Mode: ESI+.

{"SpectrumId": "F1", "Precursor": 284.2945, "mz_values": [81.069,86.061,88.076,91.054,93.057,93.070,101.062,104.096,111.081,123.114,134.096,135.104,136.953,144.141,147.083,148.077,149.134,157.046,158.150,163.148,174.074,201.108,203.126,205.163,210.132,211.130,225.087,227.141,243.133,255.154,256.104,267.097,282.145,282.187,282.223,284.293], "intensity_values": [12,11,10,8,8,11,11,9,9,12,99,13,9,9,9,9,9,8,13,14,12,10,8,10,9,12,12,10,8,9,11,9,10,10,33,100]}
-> By mass alone: 88.076 C4H10NO+, 86.061 C4H8NO+. No confident formula. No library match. Retention 8.6 min.

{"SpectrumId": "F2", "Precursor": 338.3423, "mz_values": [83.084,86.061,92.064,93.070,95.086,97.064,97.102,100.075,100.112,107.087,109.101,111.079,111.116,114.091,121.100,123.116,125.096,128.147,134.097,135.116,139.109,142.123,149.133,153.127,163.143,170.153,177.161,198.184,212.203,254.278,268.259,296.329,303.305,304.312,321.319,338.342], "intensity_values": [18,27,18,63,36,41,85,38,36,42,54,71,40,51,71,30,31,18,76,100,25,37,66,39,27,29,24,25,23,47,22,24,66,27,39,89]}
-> C22H44NO+; most likely C22H43NO as [M+H]+. No structure assigned. Class: Fatty Acyls. (p = 0.94). Retention 9.3 min.
Peak formulas, by exact mass: 338.342: C22H44NO+ (precursor); 303.305: C22H39+ (loss of H2O + NH3); 296.329: C20H42N+ (loss of C2H2O); 212.203: C13H26NO+; 198.184: C12H24NO+; 170.153: C10H20NO+; 153.127: C10H17O+; 149.133: C11H17+; 142.123: C8H16NO+; 135.116: C10H15+; 125.096: C8H13O+; 123.116: C9H15+; 121.100: C9H13+; 114.091: C6H12NO+; 111.116: C8H15+; 111.079: C7H11O+; 109.101: C8H13+; 107.087: C8H11+; 100.112: C6H14N+; 100.075: C5H10NO+; 97.102: C7H13+; 97.064: C6H9O+; 95.086: C7H11+; 93.070: C7H9+; 86.061: C4H8NO+

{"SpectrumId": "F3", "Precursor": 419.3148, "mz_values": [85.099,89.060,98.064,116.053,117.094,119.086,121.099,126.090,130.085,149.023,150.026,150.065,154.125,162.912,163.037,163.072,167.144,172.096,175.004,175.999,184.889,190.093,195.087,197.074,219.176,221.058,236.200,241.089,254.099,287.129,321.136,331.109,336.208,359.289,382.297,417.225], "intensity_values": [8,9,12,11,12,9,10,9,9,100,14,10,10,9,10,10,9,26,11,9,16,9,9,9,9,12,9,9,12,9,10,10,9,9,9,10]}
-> By mass alone: 119.086 C9H11+, 89.060 C4H9O2+. No confident formula. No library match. Retention 9.7 min.

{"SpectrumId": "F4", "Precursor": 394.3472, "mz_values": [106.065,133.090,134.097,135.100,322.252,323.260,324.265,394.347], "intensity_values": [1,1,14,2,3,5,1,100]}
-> Likely DODPA, CC(C)(C)CC(C)(C)c1ccc(Nc2ccc(C(C)(C)CC(C)(C)C)cc2)cc1 (C28H43N, [M+H]+). Class: Benzene and substituted derivatives. (p = 0.71). Retention 10.0 min.
Peak formulas, by exact mass: 394.347: C28H44N+ (precursor); 322.252: C23H32N+ (loss of C5H12); 134.097: C9H12N+; 106.065: C7H8N+
Chance of each structure for C28H43N [M+H]+: DODPA, CC(C)(C)CC(C)(C)c1ccc(Nc2ccc(C(C)(C)CC(C)(C)C)cc2)cc1: 71%; CCCCCC(C)(C)c1ccc(Nc2ccc(C(C)(C)CCCCC)cc2)cc1: 12%; CCC(C)(C)C(C)(C)c1ccc(Nc2ccc(C(C)(C)C(C)(C)CC)cc2)cc1: 4%; other: 13%

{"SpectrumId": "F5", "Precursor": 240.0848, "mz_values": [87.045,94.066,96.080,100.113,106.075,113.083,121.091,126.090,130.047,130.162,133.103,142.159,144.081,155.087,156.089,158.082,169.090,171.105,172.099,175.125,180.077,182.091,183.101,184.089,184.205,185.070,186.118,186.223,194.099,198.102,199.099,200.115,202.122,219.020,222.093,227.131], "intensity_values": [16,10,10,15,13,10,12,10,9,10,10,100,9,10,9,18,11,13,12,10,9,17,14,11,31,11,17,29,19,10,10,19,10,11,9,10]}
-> By mass alone: 100.113 C6H14N+, 94.066 C6H8N+, 87.045 C4H7O2+. No confident formula. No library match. Retention 10.2 min.

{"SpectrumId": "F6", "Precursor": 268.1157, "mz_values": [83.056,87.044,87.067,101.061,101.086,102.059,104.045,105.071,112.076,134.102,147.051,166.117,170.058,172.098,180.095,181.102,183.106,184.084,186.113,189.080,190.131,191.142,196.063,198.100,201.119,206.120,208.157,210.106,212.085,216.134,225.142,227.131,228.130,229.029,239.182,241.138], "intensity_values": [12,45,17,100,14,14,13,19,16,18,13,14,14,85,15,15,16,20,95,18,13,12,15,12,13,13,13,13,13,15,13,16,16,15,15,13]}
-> By mass alone: 101.061 C5H9O2+, 87.044 C4H7O2+. No confident formula. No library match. Retention 10.6 min.

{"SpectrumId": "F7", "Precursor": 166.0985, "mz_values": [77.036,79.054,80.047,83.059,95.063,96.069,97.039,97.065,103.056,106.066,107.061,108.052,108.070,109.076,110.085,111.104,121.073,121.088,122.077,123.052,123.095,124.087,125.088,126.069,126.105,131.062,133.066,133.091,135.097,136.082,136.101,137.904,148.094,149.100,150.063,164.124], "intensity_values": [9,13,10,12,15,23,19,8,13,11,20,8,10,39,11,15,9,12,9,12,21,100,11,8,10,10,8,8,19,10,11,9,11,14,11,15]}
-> C8H12N3O+; most likely C8H11N3O as [M+H]+. No structure assigned. A better scan would help confirm this. (p = 0.70). Retention 10.7 min.
Peak formulas, by exact mass: 124.087: C6H10N3+ (loss of C2H2O); 109.076: C6H9N2+ (loss of C2H3NO); 107.061: C6H7N2+ (loss of C2H5NO); 106.066: C7H8N+ (loss of CH4N2O); 97.065: C6H9O+ (loss of C2H3N3); 97.039: C4H5N2O+ (loss of C4H7N); 83.059: C4H7N2+ (loss of C4H5NO); 79.054: C6H7+ (loss of C2H5N3O)
Chance of each structure for C8H11N3O [M+H]+: CC(=O)Nc1c(N)cccc1N (in silico): 4%; CC(=O)Nc1cc(C)cc(N)n1 (in silico): 3%; CC(=O)Nc1ccc(C)c(N)n1 (in silico): 3%; other: 90%

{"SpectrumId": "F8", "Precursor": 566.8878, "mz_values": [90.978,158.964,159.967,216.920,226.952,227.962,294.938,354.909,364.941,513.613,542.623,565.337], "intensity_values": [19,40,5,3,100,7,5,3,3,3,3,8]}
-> Likely inorganic or metal-containing ion. (p = 0.80). Retention 11.0 min.

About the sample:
Species: Homo sapiens
Instrument: maXis (Bruker Daltonics maXis series)
Preparation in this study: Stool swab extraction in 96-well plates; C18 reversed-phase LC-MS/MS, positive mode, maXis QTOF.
Material: human stool
Dose: dilution factor 1000
Study: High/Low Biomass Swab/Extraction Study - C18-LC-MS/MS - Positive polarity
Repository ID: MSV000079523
